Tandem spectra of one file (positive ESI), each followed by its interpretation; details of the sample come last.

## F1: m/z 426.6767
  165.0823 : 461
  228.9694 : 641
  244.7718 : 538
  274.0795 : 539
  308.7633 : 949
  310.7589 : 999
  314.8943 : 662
Likely inorganic or metal-containing ion. Retention 85 s. Collision energy 23.

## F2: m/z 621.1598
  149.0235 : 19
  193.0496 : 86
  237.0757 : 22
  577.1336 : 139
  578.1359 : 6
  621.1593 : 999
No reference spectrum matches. Candidate ion formulas, none certain: C32H29O13+ 0.72. The first would be C32H28O13 as [M+H]+. Under C32H29O13+: assigned ions: 577.1336 C30H25O12+, 237.0757 C12H13O5+, 193.0496 C10H9O4+, 149.0235 C8H5O3+. Retention 142 s. Collision energy 23.

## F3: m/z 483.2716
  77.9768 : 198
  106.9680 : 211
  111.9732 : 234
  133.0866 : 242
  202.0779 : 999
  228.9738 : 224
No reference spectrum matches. Candidate ion formulas, none certain: C22H44O9P+ 0.16. Retention 16 s. Collision energy 23.

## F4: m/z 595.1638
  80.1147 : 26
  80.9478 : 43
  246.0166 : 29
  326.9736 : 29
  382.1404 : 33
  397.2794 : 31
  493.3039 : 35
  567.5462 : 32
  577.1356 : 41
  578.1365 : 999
Ion formula probably C30H28NO12+. The selected precursor is its M+1 isotope peak. Retention 127 s. Collision energy 23.

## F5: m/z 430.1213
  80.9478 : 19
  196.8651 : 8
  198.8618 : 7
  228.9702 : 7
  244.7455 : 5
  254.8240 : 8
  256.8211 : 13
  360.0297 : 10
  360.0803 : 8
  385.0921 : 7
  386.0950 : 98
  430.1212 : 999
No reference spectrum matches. Candidate ion formulas, none certain: C13H25N3O11P+ 0.10. Retention 108 s. Collision energy 23.

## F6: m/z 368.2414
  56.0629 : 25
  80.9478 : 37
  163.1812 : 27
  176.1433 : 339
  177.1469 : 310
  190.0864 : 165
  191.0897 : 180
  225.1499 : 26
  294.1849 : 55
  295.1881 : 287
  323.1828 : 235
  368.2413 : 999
Ion formula C23H31N2O2+; adduct and structure open. The selected precursor is its M+1 isotope peak. Retention 134 s. Collision energy 23.

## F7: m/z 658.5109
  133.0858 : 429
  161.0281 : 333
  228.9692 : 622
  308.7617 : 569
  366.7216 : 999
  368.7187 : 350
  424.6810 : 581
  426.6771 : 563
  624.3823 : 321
Likely inorganic or metal-containing ion. Retention 122 s. Collision energy 23.

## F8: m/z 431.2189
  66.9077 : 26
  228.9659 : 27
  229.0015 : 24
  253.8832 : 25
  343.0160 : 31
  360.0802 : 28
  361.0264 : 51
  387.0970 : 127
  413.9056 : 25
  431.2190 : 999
Ion formula probably C26H32NaO4+. This ion alone may not settle the call. Retention 134 s. Collision energy 23.

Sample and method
Organism: Homo sapiens
Mass spectrometer: Thermo Orbitrap Exploris 240
Preparation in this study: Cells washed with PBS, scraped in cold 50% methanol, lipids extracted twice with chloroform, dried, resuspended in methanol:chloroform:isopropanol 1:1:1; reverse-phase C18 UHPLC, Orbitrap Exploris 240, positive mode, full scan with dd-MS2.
This injection: material: cultured fibroblast cells; strain: HFF-hTERT fibroblasts; time: 24 hours post infection; treatment: HCMV infection (TB40/E-GFP); sample source: Primary human fibroblast cells (HFF)
Study: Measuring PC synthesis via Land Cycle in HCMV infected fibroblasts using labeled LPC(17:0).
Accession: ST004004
